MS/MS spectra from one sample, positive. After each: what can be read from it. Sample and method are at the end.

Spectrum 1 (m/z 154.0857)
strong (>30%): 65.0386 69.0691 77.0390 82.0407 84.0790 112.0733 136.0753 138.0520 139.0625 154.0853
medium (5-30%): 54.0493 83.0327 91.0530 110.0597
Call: Best ion formula, uncertain: C8H12NO2+. Another ion of the same compound would help confirm this. It comes off at 2.6 min.

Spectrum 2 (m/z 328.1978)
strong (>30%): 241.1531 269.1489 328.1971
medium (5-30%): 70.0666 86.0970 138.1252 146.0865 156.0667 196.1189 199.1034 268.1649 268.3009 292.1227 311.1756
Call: Best ion formula, uncertain: C14H26N5O4+. The call may need more than this one scan. Estimated probability 0.73. It comes off at 2.5 min.
Ranked candidates for C14H25N5O4 [M+H]+: NCCCCC(NC(=O)C1CCCN1C=O)C(=O)NCC(N)=O (in silico) 0.14; something else 0.86
Peaks: 328.1971 C14H26N5O4+ (precursor); 269.1489 C13H21N2O4+ loss of CH5N3; 268.1649 C13H22N3O3+ loss of CH4N2O; 241.1531 C10H19N5O2+•; 196.1189 C8H14N5O+; 156.0667 C7H10NO3+; 86.0970 C5H12N+

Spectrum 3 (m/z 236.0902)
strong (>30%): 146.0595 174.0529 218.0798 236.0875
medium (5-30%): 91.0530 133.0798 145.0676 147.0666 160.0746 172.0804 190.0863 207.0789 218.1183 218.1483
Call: Neutral losses: H2O to 218.0798, CH2O2 to 190.0863. It comes off at 2.5 min.

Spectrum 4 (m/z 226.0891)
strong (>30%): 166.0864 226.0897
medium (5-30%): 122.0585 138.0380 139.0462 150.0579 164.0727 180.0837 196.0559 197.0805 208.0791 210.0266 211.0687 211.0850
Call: Likely formula C11H15NO2S ([M+H]+, ion C11H16NO2S+). Estimated probability 0.74. It comes off at 2.6 min.
Peaks: 226.0897 C11H16NO2S+ (precursor); 208.0791 C11H14NOS+ loss of H2O; 196.0559 C10H12O2S+•; 180.0837 C10H14NS+ loss of CH2O2; 166.0864 C9H12NO2+ loss of C2H4S; 150.0579 C5H12NO2S+ loss of C6H4; 139.0462 C7H9NS+•; 138.0380 C7H8NS+ loss of C4H8O2

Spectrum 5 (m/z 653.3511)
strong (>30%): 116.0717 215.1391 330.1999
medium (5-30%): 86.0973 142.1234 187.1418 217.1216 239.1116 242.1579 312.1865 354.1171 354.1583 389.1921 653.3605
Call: Fragments with one fitting formula: 142.1234 C8H16NO+, 116.0717 C5H10NO2+, 86.0973 C5H12N+. It comes off at 2.5 min.

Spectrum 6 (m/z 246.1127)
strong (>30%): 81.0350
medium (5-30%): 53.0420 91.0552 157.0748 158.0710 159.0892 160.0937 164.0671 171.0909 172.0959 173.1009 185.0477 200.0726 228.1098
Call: Fragments with one fitting formula: 91.0552 C7H7+. It comes off at 2.5 min.

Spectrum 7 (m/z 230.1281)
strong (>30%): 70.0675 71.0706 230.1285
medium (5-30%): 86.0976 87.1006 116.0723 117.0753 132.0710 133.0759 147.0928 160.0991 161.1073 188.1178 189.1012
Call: Neutral losses: C2H2O to 188.1178. Fragments with one fitting formula: 161.1073 C10H13N2+, 133.0759 C8H9N2+, 86.0976 C5H12N+. Often a marker: 86.0976 (leucine or isoleucine immonium); isomers are possible. It comes off at 2.5 min.

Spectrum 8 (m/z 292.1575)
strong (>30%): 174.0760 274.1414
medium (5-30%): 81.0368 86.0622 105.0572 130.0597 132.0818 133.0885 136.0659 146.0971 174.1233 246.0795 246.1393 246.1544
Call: Best ion formula, uncertain: C12H23N2O6+. The selected precursor is its M+1 isotope peak. It comes off at 2.5 min.

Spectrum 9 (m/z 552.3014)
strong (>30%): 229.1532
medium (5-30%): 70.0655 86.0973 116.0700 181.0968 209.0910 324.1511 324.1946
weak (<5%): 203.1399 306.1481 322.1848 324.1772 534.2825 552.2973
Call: Fragments with one fitting formula: 116.0700 C5H10NO2+, 86.0973 C5H12N+, 70.0655 C4H8N+. It comes off at 2.4 min.

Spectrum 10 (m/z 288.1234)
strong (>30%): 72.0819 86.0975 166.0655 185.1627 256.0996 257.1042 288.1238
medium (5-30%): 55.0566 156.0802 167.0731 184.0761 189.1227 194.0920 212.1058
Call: Likely formula C16H17NO4 ([M+H]+, ion C16H18NO4+). Estimated probability 0.85. It comes off at 2.4 min.
Peaks: 288.1238 C16H18NO4+ (precursor); 257.1042 C15H15NO3+•; 212.1058 C14H14NO+ loss of C2H4O3; 184.0761 C12H10NO+; 167.0731 C12H9N+•; 166.0655 C12H8N+; 156.0802 C11H10N+; 86.0975 C5H12N+; 72.0819 C4H10N+

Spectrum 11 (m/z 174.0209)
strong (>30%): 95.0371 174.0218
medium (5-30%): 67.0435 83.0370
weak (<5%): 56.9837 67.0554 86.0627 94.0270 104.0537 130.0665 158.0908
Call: Formula candidates: C6H8NO3S+ (41% of fragment height). It comes off at 2.5 min.

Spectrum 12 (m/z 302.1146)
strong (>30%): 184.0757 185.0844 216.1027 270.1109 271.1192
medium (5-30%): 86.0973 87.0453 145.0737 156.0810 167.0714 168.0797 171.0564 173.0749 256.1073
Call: Fragments with one fitting formula: 156.0810 C11H10N+, 87.0453 C4H7O2+, 86.0973 C5H12N+. It comes off at 2.5 min.

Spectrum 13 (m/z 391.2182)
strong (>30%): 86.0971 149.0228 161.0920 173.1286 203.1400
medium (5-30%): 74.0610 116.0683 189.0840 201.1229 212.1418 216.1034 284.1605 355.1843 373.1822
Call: Likely formula C16H30N4O7 ([M+H]+, ion C16H31N4O7+). Estimated probability 0.79. It comes off at 2.3 min.
Peaks: 284.1605 C13H22N3O4+; 216.1034 C13H14NO2+; 203.1400 C9H19N2O3+; 201.1229 C9H17N2O3+; 173.1286 C8H17N2O2+; 161.0920 C6H13N2O3+; 149.0228 C8H5O3+; 86.0971 C5H12N+; 74.0610 C3H8NO+

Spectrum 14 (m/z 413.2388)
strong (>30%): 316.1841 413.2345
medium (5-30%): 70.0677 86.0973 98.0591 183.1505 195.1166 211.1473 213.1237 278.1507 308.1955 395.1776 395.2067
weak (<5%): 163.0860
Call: Fragments with one fitting formula: 86.0973 C5H12N+. Often a marker: 86.0973 (leucine or isoleucine immonium); isomers are possible. It comes off at 2.3 min.

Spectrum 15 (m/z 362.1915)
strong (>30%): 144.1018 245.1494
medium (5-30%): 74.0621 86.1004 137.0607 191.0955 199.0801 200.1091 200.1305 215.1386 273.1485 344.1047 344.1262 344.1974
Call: Formula candidates: C15H28N3O7+ (64% of fragment height). It comes off at 2.5 min.

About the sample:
Source given for the study: vinegar
Acquired on: Agilent 5977B,  TripleTOF5600
Material: commercial vinegar
Title: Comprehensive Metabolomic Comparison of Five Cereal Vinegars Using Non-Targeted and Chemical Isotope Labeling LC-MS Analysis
Tags: GC-MS, LC-MS
